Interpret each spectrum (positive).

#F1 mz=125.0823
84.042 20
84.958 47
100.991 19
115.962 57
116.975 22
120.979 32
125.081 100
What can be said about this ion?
Ion formula probably C5H9N4+. This scan alone may not settle the call. tR 546 s.

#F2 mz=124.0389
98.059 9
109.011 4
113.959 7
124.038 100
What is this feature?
Ion formula probably C6H6NO2+. This scan alone may not settle the call. tR 520 s.

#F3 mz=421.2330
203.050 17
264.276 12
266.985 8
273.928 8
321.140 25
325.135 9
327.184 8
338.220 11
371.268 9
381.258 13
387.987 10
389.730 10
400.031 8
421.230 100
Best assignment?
Ion formula probably C18H39NaO7P+. This scan alone may not settle the call. tR 476 s.

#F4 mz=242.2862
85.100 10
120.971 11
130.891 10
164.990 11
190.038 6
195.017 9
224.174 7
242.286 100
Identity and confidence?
Ion formula probably C16H36N+. This scan alone may not settle the call. tR 458 s.

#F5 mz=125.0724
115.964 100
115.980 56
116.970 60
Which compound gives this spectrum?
Ion formula probably C6H9N2O+. This scan alone may not settle the call. tR 543 s.

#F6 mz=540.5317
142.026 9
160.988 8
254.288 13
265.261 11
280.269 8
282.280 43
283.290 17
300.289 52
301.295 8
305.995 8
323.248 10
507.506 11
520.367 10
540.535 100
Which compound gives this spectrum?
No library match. Candidate ion formulas, none certain: C34H70NO3+ (31% of fragment height). tR 527 s.

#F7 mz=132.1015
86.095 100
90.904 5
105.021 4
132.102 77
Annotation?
Tentatively Leucine, CC(C)CC(N)C(=O)O or a related isomer (C6H13NO2, [M+H]+). This scan alone may not settle the call. Estimated probability 0.60. tR 551 s.
Candidates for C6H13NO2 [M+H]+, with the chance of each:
- Leucine, CC(C)CC(N)C(=O)O (60%)
- Isoleucine, CCC(C)C(N)C(=O)O (5%)
- none of these (35%)
Fragment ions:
- 86.095 C5H12N+ (CH2O2 lost)
- 132.102 C6H14NO2+ (precursor)

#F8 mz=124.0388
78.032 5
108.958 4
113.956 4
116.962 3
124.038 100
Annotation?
Composition C6H6NO2+; not identified further. This scan alone may not settle the call. tR 554 s.

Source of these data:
Acquired on: maXis
Run type: blank
Study: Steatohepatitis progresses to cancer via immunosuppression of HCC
